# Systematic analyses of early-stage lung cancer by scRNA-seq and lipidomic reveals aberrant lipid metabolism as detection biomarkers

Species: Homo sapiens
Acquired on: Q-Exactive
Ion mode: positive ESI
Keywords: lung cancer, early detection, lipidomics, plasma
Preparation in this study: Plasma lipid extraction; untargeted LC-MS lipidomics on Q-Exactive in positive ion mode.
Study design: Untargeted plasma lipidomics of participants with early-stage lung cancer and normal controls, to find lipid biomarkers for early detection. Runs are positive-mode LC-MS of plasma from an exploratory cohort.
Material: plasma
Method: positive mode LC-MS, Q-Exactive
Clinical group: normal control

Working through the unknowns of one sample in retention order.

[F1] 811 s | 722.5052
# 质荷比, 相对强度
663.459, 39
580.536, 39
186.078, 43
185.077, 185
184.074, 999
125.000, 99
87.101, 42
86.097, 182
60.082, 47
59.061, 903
Fragments with one fitting formula: 86.097 C5H12N+, 59.061 C2H7N2+. Formula: undetermined. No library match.

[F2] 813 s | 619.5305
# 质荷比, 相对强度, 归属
619.531, 757, precursor
602.525, 349, 
601.520, 999, C39H69O4+
109.102, 417, C8H13+
97.102, 328, C7H13+
95.086, 790, C7H11+
83.086, 418, C6H11+
81.071, 799, C6H9+
69.071, 491, C5H9+
67.055, 563, C5H7+
C39H71O5+; most likely C39H70O5 as [M+H]+. No structure assigned.

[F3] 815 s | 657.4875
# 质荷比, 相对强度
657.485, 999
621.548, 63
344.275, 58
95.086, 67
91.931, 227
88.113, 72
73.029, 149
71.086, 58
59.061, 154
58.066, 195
Best ion formula, uncertain: C39H70KO5+. Another ion of the same compound would help confirm this.

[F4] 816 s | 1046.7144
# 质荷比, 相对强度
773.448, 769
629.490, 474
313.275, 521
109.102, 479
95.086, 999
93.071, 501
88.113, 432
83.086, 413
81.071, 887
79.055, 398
Fragments with one fitting formula: 109.102 C8H13+, 95.086 C7H11+, 93.071 C7H9+, 88.113 C5H14N+, 83.086 C6H11+, 81.071 C6H9+, 79.055 C6H7+. Formula: undetermined. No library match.

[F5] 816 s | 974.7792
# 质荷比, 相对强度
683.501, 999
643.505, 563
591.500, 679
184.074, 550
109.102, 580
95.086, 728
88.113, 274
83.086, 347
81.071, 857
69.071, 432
Fragments with one fitting formula: 109.102 C8H13+, 95.086 C7H11+, 88.113 C5H14N+, 83.086 C6H11+, 81.071 C6H9+, 69.071 C5H9+. Formula: undetermined. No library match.

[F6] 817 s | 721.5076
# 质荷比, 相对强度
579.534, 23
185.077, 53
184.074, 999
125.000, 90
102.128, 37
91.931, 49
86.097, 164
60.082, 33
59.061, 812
Fragments with one fitting formula: 86.097 C5H12N+, 59.061 C2H7N2+. Formula: undetermined. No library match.

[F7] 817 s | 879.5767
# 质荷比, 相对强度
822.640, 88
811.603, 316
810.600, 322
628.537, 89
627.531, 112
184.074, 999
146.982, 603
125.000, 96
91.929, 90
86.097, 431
Fragments with one fitting formula: 86.097 C5H12N+. Formula: undetermined. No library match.

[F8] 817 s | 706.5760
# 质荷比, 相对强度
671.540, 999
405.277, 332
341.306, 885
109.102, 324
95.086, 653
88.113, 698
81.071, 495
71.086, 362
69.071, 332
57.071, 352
Precursor loses H2O + NH3 to 671.540. Fragments with one fitting formula: 109.102 C8H13+, 95.086 C7H11+, 88.113 C5H14N+, 81.071 C6H9+, 71.086 C5H11+, 69.071 C5H9+, 57.071 C4H9+. Formula: undetermined. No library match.

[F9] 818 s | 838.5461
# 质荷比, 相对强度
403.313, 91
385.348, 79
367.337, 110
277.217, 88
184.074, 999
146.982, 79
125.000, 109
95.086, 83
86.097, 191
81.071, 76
Fragments with one fitting formula: 95.086 C7H11+, 86.097 C5H12N+, 81.071 C6H9+. Formula: undetermined. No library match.

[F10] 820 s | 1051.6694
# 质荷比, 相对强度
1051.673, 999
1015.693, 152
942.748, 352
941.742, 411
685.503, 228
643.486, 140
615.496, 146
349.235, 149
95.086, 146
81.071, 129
Precursor loses HCl to 1015.693. Fragments with one fitting formula: 95.086 C7H11+, 81.071 C6H9+. Formula: undetermined. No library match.

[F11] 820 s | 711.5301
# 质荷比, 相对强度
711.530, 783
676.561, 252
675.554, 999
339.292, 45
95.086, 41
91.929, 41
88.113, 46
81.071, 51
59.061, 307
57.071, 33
Precursor loses HCl to 675.554. Fragments with one fitting formula: 81.071 C6H9+, 59.061 C2H7N2+. Formula: undetermined. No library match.

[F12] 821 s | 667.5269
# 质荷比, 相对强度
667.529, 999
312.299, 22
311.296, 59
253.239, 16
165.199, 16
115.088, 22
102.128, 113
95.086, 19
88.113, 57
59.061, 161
Best ion formula, uncertain: C41H72NaO5+. Another ion of the same compound would help confirm this.

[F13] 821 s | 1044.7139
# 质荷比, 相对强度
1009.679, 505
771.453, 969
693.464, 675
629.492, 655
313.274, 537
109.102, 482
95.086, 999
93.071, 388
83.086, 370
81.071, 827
Precursor loses H2O + NH3 to 1009.679. Fragments with one fitting formula: 109.102 C8H13+, 95.086 C7H11+, 93.071 C7H9+, 83.086 C6H11+, 81.071 C6H9+. Formula: undetermined. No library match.

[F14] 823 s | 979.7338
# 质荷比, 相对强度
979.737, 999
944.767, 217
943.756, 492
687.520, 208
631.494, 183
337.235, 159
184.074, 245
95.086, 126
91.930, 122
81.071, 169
Precursor loses HCl to 943.756. Fragments with one fitting formula: 95.086 C7H11+, 81.071 C6H9+. Formula: undetermined. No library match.

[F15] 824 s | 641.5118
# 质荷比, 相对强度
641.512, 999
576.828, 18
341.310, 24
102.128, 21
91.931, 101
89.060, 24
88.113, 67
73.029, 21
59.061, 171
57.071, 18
The ion is C39H70NaO5+. Another ion of the same compound would help confirm this.

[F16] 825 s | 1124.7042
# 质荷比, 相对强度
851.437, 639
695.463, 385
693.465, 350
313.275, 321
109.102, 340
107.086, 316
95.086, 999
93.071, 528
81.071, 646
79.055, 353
Fragments with one fitting formula: 107.086 C8H11+, 95.086 C7H11+, 93.071 C7H9+, 81.071 C6H9+, 79.055 C6H7+. Formula: undetermined. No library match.

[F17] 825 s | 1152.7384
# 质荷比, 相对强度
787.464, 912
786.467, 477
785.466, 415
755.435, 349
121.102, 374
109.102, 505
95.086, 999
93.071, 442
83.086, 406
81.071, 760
Fragments with one fitting formula: 109.102 C8H13+, 95.086 C7H11+, 93.071 C7H9+, 83.086 C6H11+, 81.071 C6H9+. Formula: undetermined. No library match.

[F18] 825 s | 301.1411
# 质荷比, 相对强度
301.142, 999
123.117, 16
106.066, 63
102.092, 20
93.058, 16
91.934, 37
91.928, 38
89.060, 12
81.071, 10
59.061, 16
Fragments with one fitting formula: 89.060 C4H9O2+, 81.071 C6H9+, 59.061 C2H7N2+. Often a marker: 89.060 (polyethylene glycol unit); isomers are possible. Formula: undetermined. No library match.

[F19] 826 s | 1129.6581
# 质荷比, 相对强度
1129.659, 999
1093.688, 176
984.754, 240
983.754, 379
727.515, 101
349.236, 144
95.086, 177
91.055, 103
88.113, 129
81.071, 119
Precursor loses HCl to 1093.688. Fragments with one fitting formula: 95.086 C7H11+, 91.055 C7H7+, 88.113 C5H14N+, 81.071 C6H9+. Often a marker: 91.055 (benzyl or tropylium); isomers are possible. Formula: undetermined. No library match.

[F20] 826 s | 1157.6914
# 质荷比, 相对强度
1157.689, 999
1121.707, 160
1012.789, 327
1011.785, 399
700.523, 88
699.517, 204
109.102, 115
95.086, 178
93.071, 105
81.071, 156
Fragments with one fitting formula: 109.102 C8H13+, 95.086 C7H11+, 93.071 C7H9+, 81.071 C6H9+. Formula: undetermined. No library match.

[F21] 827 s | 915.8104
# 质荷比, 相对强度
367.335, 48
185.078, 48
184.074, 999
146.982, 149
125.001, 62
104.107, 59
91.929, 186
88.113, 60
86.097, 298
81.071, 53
Fragments with one fitting formula: 104.107 C5H14NO+, 88.113 C5H14N+, 86.097 C5H12N+, 81.071 C6H9+. Formula: undetermined. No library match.

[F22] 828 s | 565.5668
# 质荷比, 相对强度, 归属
565.568, 411, precursor
327.337, 121, C20H43N2O+
311.314, 136, 
310.311, 982, C20H40NO+
309.327, 207, C20H41N2+
299.306, 124, C18H39N2O+
283.283, 120, 
282.279, 999, C18H36NO+
281.296, 232, C18H37N2+
[M+H]+ of C36H72N2O2; probably N-[2-(hexadecanoylamino)ethyl]octadecanamide, CCCCCCCCCCCCCCCCCC(=O)NCCNC(=O)CCCCCCCCCCCCCCC or a near isomer. Likely class: Fatty Acyls.
Possible structures for C36H72N2O2 [M+H]+ (probability): 73% N-[2-(hexadecanoylamino)ethyl]octadecanamide, CCCCCCCCCCCCCCCCCC(=O)NCCNC(=O)CCCCCCCCCCCCCCC; 27% other

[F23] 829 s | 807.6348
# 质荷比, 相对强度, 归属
807.641, 350, precursor
748.571, 111, C42H80NNaO6P+
624.572, 235, 
184.074, 999, 
146.982, 548, 
125.000, 110, 
88.113, 151, C5H14N+
86.097, 530, C5H12N+
81.071, 127, C6H9+
59.061, 964, C2H7N2+
Best ion formula, uncertain: C45H89N2NaO6P+.

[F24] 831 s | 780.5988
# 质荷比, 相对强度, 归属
420.325, 558, C22H47NO4P+
361.275, 999, C23H37O3+
184.074, 372, C5H15NO4P+
146.982, 513, 
118.123, 656, C6H16NO+
116.144, 373, C7H18N+
86.097, 419, C5H12N+
81.071, 329, C6H9+
67.055, 314, C5H7+
59.061, 717, 
Best ion formula, uncertain: C45H83NO7P+. A better scan would help confirm this.

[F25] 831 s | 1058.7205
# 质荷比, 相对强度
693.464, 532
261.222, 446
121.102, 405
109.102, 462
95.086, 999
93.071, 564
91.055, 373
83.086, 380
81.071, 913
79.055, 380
Fragments with one fitting formula: 121.102 C9H13+, 109.102 C8H13+, 95.086 C7H11+, 93.071 C7H9+, 91.055 C7H7+, 83.086 C6H11+, 81.071 C6H9+, 79.055 C6H7+. Often a marker: 91.055 (benzyl or tropylium); isomers are possible. Formula: undetermined. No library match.

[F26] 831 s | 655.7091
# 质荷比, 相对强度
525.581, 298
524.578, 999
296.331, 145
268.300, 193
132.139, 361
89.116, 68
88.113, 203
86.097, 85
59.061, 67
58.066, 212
Fragments with one fitting formula: 132.139 C7H18NO+, 88.113 C5H14N+, 86.097 C5H12N+, 59.061 C2H7N2+, 58.066 C3H8N+. Formula: undetermined. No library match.

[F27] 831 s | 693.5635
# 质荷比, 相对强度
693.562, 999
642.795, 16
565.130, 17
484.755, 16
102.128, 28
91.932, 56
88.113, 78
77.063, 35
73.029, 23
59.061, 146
The ion is C40H78NaO7+. Another ion of the same compound would help confirm this.

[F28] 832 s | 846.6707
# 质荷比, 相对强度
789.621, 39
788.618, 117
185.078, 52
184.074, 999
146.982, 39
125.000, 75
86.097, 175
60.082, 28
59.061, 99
Fragments with one fitting formula: 86.097 C5H12N+, 59.061 C2H7N2+. Formula: undetermined. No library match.

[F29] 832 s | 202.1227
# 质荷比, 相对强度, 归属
202.123, 999, precursor
175.095, 32, 
174.092, 410, C11H12NO+
173.084, 14, 
145.088, 9, 
102.092, 9, 
Tentatively 6-ethoxy-2,4-dimethylquinoline, CCOc1ccc2nc(C)cc(C)c2c1 (C13H15NO, [M+H]+). Likely class: Quinolines and derivatives.
Possible structures for C13H15NO [M+H]+ (probability): 67% 6-ethoxy-2,4-dimethylquinoline, CCOc1ccc2nc(C)cc(C)c2c1; 33% other

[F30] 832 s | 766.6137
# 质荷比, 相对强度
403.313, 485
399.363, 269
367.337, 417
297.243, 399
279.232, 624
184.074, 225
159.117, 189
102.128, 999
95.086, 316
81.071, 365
Fragments with one fitting formula: 102.128 C6H16N+, 95.086 C7H11+, 81.071 C6H9+. Formula: undetermined. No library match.
